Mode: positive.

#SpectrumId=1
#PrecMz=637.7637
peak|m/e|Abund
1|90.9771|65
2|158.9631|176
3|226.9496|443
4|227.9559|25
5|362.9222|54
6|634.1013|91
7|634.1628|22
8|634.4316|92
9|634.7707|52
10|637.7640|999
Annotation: Reads as inorganic or metal-containing ion. Elutes at 11.4 min.

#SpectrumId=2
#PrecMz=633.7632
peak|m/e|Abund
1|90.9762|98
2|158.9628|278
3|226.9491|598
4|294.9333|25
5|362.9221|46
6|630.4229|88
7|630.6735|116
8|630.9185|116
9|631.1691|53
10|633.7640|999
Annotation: Reads as inorganic or metal-containing ion. Elutes at 11.5 min.

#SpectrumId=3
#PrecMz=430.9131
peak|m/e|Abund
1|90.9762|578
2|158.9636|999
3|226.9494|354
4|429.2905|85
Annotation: Likely salt cluster ion: C6H6O12Na7+. Elutes at 11.7 min.

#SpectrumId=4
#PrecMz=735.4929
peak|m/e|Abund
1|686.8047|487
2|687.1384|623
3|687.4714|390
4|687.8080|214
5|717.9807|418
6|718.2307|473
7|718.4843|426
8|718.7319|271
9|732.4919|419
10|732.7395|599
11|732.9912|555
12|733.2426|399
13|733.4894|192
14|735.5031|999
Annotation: Ion formula probably C40H73NaO8P+. This ion alone may not settle the call. Some main peaks are unassigned, so the spectrum may be mixed. Elutes at 11.7 min.

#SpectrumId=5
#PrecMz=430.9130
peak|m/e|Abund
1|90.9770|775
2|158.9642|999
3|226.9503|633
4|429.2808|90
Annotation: Reads as inorganic or metal-containing ion. Elutes at 11.7 min.

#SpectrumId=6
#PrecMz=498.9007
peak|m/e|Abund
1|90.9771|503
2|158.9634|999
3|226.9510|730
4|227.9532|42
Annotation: Likely salt cluster ion: C7H3O10F6Na6+. Elutes at 11.8 min.

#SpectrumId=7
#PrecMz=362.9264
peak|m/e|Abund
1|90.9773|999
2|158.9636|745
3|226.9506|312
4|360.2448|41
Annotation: Reads as inorganic or metal-containing ion. Elutes at 11.8 min.

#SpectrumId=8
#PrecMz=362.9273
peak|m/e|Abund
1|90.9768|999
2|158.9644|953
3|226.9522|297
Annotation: Likely salt cluster ion: C5H5O10Na6+. Elutes at 11.9 min.

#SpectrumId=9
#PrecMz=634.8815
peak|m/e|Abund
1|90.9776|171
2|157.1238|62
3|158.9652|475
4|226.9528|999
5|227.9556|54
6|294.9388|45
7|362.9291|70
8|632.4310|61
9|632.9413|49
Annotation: Reads as inorganic or metal-containing ion. Elutes at 12.0 min.

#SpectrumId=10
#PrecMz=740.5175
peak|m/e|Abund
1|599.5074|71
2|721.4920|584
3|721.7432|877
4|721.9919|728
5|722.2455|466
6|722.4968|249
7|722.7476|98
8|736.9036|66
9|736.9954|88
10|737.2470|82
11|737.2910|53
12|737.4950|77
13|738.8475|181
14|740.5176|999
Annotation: Composition C41H75NO8P+; not identified further. This scan alone may not settle the call. Elutes at 12.1 min.

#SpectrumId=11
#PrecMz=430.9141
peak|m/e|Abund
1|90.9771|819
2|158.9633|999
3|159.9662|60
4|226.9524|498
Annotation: Likely salt cluster ion: C6H6O12Na7+. Elutes at 12.2 min.

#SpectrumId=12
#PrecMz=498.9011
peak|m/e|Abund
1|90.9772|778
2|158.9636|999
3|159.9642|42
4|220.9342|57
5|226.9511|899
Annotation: Likely salt cluster ion: C7H3O10F6Na6+. Elutes at 12.2 min.

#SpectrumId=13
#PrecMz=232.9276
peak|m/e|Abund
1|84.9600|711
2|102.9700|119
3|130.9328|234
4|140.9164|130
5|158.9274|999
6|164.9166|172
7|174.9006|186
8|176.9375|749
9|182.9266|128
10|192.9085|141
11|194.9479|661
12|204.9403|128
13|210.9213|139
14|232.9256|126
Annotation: Reads as inorganic or metal-containing ion. Elutes at 12.3 min.

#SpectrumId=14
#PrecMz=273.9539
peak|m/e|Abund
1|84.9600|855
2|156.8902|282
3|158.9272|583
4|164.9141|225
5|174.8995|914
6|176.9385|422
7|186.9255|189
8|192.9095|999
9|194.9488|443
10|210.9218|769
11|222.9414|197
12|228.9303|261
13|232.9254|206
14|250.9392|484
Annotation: Reads as inorganic or metal-containing ion. Elutes at 12.3 min.

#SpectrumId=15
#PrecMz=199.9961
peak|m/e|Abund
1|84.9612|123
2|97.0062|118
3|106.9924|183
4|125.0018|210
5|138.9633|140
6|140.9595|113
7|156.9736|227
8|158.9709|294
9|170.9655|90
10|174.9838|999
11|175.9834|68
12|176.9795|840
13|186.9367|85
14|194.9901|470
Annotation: Reads as inorganic or metal-containing ion. Elutes at 12.4 min.

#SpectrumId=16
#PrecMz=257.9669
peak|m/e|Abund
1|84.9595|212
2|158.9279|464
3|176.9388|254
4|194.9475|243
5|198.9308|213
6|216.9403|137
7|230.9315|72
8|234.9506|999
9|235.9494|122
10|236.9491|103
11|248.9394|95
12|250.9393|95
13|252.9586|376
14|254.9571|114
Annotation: Reads as inorganic or metal-containing ion. Elutes at 12.4 min.

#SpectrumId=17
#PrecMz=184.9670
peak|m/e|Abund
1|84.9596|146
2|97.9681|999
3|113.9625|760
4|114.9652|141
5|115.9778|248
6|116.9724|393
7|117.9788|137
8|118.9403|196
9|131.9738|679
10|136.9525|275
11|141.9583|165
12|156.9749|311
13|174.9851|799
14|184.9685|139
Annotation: Reads as inorganic or metal-containing ion. Elutes at 12.4 min.

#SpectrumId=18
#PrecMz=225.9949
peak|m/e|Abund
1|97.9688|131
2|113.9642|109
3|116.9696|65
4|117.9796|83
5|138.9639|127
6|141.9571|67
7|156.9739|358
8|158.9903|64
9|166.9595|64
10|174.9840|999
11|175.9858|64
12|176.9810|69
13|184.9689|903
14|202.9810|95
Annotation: Reads as inorganic or metal-containing ion. Elutes at 12.4 min.

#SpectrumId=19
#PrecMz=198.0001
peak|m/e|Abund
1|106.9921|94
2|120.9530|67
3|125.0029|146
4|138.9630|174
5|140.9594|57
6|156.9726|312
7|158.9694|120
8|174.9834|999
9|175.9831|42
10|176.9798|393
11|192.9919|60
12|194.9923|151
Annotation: Reads as inorganic or metal-containing ion. Elutes at 12.5 min.

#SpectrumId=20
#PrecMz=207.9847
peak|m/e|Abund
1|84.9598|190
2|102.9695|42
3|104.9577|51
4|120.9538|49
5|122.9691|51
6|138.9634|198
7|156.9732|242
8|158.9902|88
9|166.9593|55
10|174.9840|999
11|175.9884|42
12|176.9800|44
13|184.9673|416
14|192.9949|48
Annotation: Reads as inorganic or metal-containing ion. Elutes at 12.5 min.

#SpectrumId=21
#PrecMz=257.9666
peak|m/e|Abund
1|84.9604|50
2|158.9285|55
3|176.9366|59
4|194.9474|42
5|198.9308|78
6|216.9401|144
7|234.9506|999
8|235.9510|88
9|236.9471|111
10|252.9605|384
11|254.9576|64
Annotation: Reads as inorganic or metal-containing ion. Elutes at 12.5 min.

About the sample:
Species: Mus musculus
Acquired on: impact
Preparation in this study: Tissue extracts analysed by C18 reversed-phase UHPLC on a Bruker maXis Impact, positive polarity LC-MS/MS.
Material: vagina
Treatment: Candida colonization
Method: C18 RP-UHPLC positive maXis Impact
Keywords: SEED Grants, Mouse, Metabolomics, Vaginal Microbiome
